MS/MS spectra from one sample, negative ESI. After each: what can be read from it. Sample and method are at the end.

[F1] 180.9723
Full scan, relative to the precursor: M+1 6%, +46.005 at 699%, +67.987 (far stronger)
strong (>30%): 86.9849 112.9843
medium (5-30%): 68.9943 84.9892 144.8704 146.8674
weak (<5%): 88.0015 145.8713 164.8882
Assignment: Reads as inorganic or metal-containing ion. Estimated probability 0.80. RT 31.1 min. CE 21.5.

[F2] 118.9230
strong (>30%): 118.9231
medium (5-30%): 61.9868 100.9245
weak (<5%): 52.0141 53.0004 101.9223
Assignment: Reads as inorganic or metal-containing ion. Estimated probability 0.65. The spectrum may be mixed. RT 31.1 min. CE 21.5.

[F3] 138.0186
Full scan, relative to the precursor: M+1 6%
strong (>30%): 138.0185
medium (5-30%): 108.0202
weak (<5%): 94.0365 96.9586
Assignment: Reads as inorganic or metal-containing ion. This scan alone may not settle the call. Estimated probability 0.78. RT 31.1 min. CE 21.5.

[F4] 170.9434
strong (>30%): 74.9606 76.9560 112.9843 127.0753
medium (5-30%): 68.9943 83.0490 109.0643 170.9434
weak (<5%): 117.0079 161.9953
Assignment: Reads as inorganic or metal-containing ion. Estimated probability 0.80. The spectrum may be mixed. RT 31.1 min. CE 21.5.

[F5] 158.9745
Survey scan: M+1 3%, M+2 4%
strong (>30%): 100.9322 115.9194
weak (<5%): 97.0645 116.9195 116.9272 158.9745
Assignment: Reads as inorganic or metal-containing ion. Estimated probability 0.80. RT 31.1 min. CE 21.5.

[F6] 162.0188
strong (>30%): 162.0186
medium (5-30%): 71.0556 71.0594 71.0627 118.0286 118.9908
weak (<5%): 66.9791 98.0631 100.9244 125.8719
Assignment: Reads as inorganic or metal-containing ion. This scan alone may not settle the call. Estimated probability 0.78. RT 31.1 min. CE 21.5.

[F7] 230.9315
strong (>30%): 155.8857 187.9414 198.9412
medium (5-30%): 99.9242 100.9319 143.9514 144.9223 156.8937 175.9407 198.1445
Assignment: Reads as inorganic or metal-containing ion. Estimated probability 0.80. RT 31.1 min. CE 21.5.

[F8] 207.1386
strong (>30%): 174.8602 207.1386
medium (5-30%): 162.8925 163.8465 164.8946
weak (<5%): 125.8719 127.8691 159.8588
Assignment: Reads as inorganic or metal-containing ion. Estimated probability 0.80. The spectrum may be mixed. RT 31.1 min. CE 21.5.

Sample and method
Organism or sample type: Solanum lycopersicum
Instrument: Thermo Q Exactive Plus Orbitrap
Study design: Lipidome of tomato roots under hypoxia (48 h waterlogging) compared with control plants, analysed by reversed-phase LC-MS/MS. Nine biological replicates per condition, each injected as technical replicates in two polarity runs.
Sample: method: C30 reversed phase, negative mode; treatment: control (no waterlogging); extract: isopropanol/chloroform/methanol lipid extraction; strain: Moneymaker; material: roots
Title: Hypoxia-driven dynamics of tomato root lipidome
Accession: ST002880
